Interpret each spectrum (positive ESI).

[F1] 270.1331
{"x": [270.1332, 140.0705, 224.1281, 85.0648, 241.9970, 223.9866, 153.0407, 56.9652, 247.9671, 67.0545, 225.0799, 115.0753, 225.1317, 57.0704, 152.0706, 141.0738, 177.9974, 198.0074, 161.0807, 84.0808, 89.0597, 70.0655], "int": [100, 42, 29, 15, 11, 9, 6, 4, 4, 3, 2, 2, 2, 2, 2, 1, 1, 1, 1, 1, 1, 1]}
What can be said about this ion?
Ion formula probably C13H20NO5+. (p = 0.83). RT = 0.5 min.
Annotated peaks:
67.0545 C5H7+
85.0648 C5H9O+ loss of C8H11NO4
115.0753 C6H11O2+ loss of C7H9NO3
140.0705 C7H10NO2+ loss of C6H10O3
224.1281 C12H18NO3+ loss of CH2O2
270.1332 precursor

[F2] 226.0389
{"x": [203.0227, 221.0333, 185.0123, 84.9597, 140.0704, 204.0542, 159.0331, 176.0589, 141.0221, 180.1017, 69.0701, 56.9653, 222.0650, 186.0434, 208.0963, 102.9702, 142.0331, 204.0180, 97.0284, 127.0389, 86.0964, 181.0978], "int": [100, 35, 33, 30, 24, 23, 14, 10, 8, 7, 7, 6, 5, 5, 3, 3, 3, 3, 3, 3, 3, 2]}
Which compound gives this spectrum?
Reads as metal adduct ion. (p = 0.80). RT = 0.8 min

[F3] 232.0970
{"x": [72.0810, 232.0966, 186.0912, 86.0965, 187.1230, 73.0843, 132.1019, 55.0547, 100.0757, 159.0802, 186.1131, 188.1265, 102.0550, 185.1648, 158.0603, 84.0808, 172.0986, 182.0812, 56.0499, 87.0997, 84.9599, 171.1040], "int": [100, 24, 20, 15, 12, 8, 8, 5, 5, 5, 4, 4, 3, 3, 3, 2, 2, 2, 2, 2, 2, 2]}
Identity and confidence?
The ion is C13H14NO3+. RT = 0.9 min

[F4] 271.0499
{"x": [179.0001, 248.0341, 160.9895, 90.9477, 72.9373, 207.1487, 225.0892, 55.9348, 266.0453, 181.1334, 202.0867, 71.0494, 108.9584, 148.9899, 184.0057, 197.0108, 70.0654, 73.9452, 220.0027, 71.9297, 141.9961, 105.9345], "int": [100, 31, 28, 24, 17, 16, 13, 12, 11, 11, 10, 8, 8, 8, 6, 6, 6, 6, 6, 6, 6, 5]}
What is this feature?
Reads as iron adduct ion (FeC10H17NO4+). (p = 0.86). RT = 1.1 min

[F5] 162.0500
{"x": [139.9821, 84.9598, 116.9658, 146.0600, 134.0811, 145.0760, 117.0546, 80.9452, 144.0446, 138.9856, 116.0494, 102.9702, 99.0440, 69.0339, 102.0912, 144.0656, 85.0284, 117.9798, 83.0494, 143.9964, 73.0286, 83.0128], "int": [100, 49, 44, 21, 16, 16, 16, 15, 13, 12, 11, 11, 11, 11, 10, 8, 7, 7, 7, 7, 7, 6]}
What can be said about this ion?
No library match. No formula scored well. RT = 0.8 min

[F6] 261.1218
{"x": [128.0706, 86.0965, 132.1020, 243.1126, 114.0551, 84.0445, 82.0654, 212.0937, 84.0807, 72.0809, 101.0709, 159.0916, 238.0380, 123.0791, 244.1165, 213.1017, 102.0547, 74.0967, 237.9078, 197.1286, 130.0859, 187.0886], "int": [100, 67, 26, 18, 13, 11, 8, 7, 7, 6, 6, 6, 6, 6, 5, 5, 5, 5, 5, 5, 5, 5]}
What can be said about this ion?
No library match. Ranked ion formulas (unconfirmed): C14H17N2O3+ (score 0.80, explains 86%). If C14H17N2O3+: fragments: 243.1126 C14H15N2O2+, 213.1017 C13H13N2O+, 159.0916 C10H11N2+, 130.0859 C6H12NO2+, 128.0706 C6H10NO2+, 114.0551 C5H8NO2+, 102.0547 C4H8NO2+, 101.0709 C4H9N2O+, 86.0965 C5H12N+, 84.0807 C5H10N+, 84.0445 C4H6NO+, 82.0654 C5H8N+, 74.0967 C4H12N+, 72.0809 C4H10N+. Losses from the precursor: H2O to 243.1126. RT = 0.8 min

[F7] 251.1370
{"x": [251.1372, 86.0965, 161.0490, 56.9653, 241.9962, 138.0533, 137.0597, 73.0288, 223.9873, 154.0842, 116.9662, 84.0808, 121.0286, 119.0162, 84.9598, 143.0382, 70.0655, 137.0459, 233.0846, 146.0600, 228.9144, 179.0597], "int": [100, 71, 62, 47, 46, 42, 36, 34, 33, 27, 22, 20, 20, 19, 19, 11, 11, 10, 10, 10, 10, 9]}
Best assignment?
Ion formula probably C13H19N2O3+. This scan alone may not settle the call. Much of the strong signal is not assigned to this ion. RT = 1.0 min

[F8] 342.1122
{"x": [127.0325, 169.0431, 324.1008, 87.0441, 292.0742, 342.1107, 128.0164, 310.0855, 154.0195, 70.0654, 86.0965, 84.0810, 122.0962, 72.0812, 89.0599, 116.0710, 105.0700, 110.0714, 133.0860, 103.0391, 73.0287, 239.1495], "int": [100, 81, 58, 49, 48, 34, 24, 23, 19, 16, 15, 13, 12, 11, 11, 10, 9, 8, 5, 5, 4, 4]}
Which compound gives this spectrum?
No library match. Ranked ion formulas (unconfirmed): C14H20N3O5S+ (score 0.26, explains 100%). Losses from the precursor: H2O to 324.1008, CH4O to 310.0855. By mass alone: 122.0962 C8H12N+, 116.0710 C5H10NO2+, 105.0700 C8H9+, 103.0391 C4H7O3+, 89.0599 C4H9O2+, 87.0441 C4H7O2+, 86.0965 C5H12N+, 84.0810 C5H10N+, 72.0812 C4H10N+, 70.0654 C4H8N+. Commonly read as 86.0965 (leucine or isoleucine immonium), 70.0654 (proline immonium), though other structures fit. RT = 0.7 min

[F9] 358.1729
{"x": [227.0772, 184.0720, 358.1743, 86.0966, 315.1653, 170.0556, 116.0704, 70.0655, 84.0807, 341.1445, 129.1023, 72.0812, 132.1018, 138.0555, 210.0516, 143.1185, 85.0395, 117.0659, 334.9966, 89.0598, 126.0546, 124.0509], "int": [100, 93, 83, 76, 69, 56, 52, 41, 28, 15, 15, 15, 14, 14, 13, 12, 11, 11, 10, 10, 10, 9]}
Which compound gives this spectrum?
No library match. No formula scored well. By mass alone: 170.0556 C6H8N3O3+, 143.1185 C7H15N2O+, 138.0555 C7H8NO2+, 116.0704 C5H10NO2+, 89.0598 C4H9O2+, 86.0966 C5H12N+, 85.0395 C3H5N2O+, 84.0807 C5H10N+, 72.0812 C4H10N+, 70.0655 C4H8N+. Commonly read as 84.0807 (lysine or pipecolate immonium), 70.0655 (proline immonium), though other structures fit. RT = 0.8 min

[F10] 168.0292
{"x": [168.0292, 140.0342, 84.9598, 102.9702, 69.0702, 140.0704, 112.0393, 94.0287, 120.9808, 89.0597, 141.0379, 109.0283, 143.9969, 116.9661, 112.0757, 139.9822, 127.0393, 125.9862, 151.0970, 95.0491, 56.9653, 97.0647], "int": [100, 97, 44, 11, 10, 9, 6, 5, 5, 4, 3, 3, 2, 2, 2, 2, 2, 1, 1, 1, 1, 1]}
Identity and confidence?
Tentatively 2,6-Pyridinedicarboxylic acid, O=C(O)c1cccc(C(=O)O)n1 or a related isomer (C7H5NO4, [M+H]+). Likely class: Pyridines and derivatives. (p = 0.54). RT = 0.7 min.
Annotated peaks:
94.0287 C5H4NO+ loss of C2H2O3
112.0393 C5H6NO2+ loss of C2O2
140.0342 C6H6NO3+ loss of CO
168.0292 precursor
Ranked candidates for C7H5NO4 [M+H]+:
2,6-Pyridinedicarboxylic acid, O=C(O)c1cccc(C(=O)O)n1 0.48
Lutidinic acid, O=C(O)c1ccnc(C(=O)O)c1 0.06
6-formyl-4-oxo-1H-pyridine-2-carboxylic acid, O=Cc1cc(=O)cc(C(=O)O)[nH]1 0.03
6-formyl-5-hydroxypyridine-2-carboxylic acid, O=Cc1nc(C(=O)O)ccc1O 0.03
other 0.40

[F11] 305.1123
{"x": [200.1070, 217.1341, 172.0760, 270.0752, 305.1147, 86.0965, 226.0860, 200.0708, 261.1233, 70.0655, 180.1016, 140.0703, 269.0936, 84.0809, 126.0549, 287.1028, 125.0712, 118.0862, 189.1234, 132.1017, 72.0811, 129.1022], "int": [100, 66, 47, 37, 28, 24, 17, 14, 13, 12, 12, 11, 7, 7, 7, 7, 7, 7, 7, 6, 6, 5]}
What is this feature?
Ion formula probably C15H17N2O5+. (p = 0.59). RT = 0.8 min.
Annotated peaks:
70.0655 C4H8N+
72.0811 C4H10N+
84.0809 C5H10N+
86.0965 C5H12N+
118.0862 C5H12NO2+ loss of C10H5NO3
125.0712 C6H9N2O+ loss of C9H8O4
126.0549 C6H8NO2+ loss of C9H9NO3
140.0703 C7H10NO2+ loss of C8H7NO3
172.0760 C11H10NO+ loss of C4H7NO4
180.1016 C10H14NO2+ loss of C5H3NO3
200.0708 C12H10NO2+ loss of C3H7NO3
200.1070 C13H14NO+ loss of C2H3NO4
217.1341 C13H17N2O+ loss of C2O4
226.0860 C14H12NO2+ loss of CH5NO3
261.1233 C14H17N2O3+ loss of CO2
269.0936 C15H13N2O3+ loss of 2 H2O
270.0752 C15H12NO4+ loss of H2O + NH3
287.1028 C15H15N2O4+ loss of H2O
305.1147 precursor

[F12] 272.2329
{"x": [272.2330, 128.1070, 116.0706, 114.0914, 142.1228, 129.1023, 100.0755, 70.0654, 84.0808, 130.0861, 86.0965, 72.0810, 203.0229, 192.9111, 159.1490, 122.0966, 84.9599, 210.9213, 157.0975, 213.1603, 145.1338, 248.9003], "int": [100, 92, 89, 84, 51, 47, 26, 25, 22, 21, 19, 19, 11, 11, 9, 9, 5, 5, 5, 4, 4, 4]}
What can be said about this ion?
Ion formula probably C14H30N3O2+. This scan alone may not settle the call. (p = 0.76). RT = 0.8 min.
Annotated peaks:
70.0654 C4H8N+
72.0810 C4H10N+
84.0808 C5H10N+ loss of C9H20N2O2
86.0965 C5H12N+ loss of C9H18N2O2
100.0755 C5H10NO+ loss of C9H20N2O
114.0914 C6H12NO+ loss of C8H18N2O
116.0706 C5H10NO2+ loss of C9H20N2
122.0966 C8H12N+ loss of C6H18N2O2
128.1070 C7H14NO+ loss of C7H16N2O
129.1023 C6H13N2O+ loss of C8H17NO
130.0861 C6H12NO2+ loss of C8H18N2
142.1228 C8H16NO+ loss of C6H14N2O
145.1338 C7H17N2O+ loss of C7H13NO
157.0975 C7H13N2O2+ loss of C7H17N
159.1490 C8H19N2O+ loss of C6H11NO
213.1603 C11H21N2O2+ loss of C3H9N
272.2330 precursor

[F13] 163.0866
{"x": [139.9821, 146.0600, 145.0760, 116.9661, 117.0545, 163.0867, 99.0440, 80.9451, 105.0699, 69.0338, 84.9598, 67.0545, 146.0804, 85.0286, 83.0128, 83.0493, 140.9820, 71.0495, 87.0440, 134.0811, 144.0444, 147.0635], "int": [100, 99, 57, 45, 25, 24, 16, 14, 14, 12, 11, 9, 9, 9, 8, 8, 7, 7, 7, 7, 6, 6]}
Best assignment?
Ion formula probably C9H11N2O+. This spectrum alone may not be enough to confirm it. RT = 0.7 min

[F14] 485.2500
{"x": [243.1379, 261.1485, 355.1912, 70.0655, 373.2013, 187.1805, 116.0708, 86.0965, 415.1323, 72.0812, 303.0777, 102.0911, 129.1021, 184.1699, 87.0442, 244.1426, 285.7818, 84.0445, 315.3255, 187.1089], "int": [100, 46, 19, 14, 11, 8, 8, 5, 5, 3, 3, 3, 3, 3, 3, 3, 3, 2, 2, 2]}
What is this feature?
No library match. No formula scored well. By mass alone: 116.0708 C5H10NO2+, 70.0655 C4H8N+. RT = 1.1 min

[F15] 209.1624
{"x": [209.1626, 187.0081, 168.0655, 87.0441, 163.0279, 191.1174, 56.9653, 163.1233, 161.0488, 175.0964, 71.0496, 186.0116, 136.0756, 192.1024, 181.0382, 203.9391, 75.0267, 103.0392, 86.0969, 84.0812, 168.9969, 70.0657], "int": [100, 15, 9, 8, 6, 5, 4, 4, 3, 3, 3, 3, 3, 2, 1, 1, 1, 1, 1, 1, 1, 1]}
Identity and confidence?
The ion is C10H22N2NaO+. Another ion of the same compound would help confirm this. RT = 1.0 min

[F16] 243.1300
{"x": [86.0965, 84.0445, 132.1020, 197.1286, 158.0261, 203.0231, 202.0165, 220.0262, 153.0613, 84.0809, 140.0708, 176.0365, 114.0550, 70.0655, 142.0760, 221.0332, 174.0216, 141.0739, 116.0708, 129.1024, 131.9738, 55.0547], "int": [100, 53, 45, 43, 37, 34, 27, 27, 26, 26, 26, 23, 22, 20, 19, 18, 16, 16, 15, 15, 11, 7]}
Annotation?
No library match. No formula scored well. By mass alone: 116.0708 C5H10NO2+, 86.0965 C5H12N+, 84.0809 C5H10N+, 70.0655 C4H8N+. Commonly read as 86.0965 (leucine or isoleucine immonium), 84.0809 (lysine or pipecolate immonium), 70.0655 (proline immonium), though other structures fit. RT = 0.7 min

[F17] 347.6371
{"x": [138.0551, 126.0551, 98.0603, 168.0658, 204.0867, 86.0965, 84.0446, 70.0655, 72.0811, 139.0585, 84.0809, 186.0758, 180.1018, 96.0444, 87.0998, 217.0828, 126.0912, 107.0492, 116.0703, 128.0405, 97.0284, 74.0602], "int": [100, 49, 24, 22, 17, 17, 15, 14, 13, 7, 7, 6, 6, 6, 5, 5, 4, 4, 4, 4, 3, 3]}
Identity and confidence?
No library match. No formula scored well. By mass alone: 98.0603 C5H8NO+, 86.0965 C5H12N+, 84.0809 C5H10N+, 84.0446 C4H6NO+, 72.0811 C4H10N+, 70.0655 C4H8N+. Commonly read as 86.0965 (leucine or isoleucine immonium), though other structures fit. RT = 1.0 min

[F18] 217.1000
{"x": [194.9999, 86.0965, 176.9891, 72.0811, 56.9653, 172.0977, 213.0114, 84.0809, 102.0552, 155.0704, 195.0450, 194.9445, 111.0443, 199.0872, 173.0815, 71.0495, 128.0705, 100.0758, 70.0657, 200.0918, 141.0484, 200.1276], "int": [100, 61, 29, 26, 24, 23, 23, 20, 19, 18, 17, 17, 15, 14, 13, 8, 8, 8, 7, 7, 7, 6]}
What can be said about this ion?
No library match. No formula scored well. By mass alone: 111.0443 C6H7O2+, 102.0552 C4H8NO2+, 86.0965 C5H12N+, 84.0809 C5H10N+, 72.0811 C4H10N+, 71.0495 C4H7O+, 70.0657 C4H8N+. Commonly read as 86.0965 (leucine or isoleucine immonium), 84.0809 (lysine or pipecolate immonium), though other structures fit. RT = 1.0 min

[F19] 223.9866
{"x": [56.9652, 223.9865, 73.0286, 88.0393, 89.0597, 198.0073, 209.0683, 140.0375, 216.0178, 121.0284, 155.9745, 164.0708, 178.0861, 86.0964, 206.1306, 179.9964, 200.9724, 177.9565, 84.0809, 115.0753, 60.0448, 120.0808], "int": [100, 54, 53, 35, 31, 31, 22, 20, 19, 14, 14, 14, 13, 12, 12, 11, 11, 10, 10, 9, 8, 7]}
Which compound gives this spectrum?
Reads as inorganic or metal-containing ion. This scan alone may not settle the call. (p = 0.62). RT = 0.6 min

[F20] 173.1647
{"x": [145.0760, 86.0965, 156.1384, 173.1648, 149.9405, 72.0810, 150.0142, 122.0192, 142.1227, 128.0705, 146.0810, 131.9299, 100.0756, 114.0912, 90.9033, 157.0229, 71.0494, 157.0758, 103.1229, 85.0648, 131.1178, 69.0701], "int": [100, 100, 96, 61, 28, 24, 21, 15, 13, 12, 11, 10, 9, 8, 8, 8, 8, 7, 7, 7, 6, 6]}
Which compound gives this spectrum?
C9H21N2O+; most likely C9H20N2O as [M+H]+. No structure assigned. (p = 0.97). RT = 0.6 min.
Annotated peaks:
69.0701 C5H9+ loss of C4H12N2O
71.0494 C4H7O+ loss of C5H14N2
72.0810 C4H10N+ loss of C5H11NO
85.0648 C5H9O+ loss of C4H12N2
86.0965 C5H12N+ loss of C4H9NO
100.0756 C5H10NO+ loss of C4H11N
103.1229 C5H15N2+ loss of C4H6O
114.0912 C6H12NO+ loss of C3H9N
131.1178 C6H15N2O+ loss of C3H6
142.1227 C8H16NO+ loss of CH5N
156.1384 C9H18NO+ loss of NH3
173.1648 precursor

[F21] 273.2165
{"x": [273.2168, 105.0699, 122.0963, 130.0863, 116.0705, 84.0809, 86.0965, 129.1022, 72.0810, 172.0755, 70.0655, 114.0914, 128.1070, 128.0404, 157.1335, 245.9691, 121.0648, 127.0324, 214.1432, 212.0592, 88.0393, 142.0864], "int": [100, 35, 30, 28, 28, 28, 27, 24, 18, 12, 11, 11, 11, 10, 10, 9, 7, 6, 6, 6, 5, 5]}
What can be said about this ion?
The ion is C14H29N2O3+. Likely class: Carboxylic acids and derivatives. This scan alone may not settle the call. (p = 0.95). RT = 0.6 min.
Annotated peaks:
70.0655 C4H8N+
72.0810 C4H10N+
84.0809 C5H10N+ loss of C9H19NO3
86.0965 C5H12N+ loss of C9H17NO3
88.0393 C3H6NO2+ loss of C11H23NO
105.0699 C8H9+ loss of C6H20N2O3
114.0914 C6H12NO+ loss of C8H17NO2
116.0705 C5H10NO2+ loss of C9H19NO
121.0648 C8H9O+ loss of C6H20N2O2
122.0963 C8H12N+ loss of C6H17NO3
128.1070 C7H14NO+ loss of C7H15NO2
129.1022 C6H13N2O+ loss of C8H16O2
130.0863 C6H12NO2+ loss of C8H17NO
142.0864 C7H12NO2+ loss of C7H17NO
157.1335 C8H17N2O+ loss of C6H12O2
214.1432 C11H20NO3+ loss of C3H9N
273.2168 precursor

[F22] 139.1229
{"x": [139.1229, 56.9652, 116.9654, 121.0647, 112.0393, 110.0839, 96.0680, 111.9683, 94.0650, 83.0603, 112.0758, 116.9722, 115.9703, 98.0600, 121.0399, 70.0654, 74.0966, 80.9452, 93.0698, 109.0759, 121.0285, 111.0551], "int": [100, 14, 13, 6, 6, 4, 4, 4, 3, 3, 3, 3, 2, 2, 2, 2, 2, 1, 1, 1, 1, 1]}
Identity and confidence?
Ion formula probably C8H15N2+. RT = 0.6 min

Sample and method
Source given for the study: environmental samples
MS platform: Q Exactive
Preparation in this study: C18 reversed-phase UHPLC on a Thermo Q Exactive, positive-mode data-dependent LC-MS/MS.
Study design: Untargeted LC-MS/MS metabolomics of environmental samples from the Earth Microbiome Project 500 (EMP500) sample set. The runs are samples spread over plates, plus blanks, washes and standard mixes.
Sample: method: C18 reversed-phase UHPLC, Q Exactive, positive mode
Study: EMP 500 Metabolomics
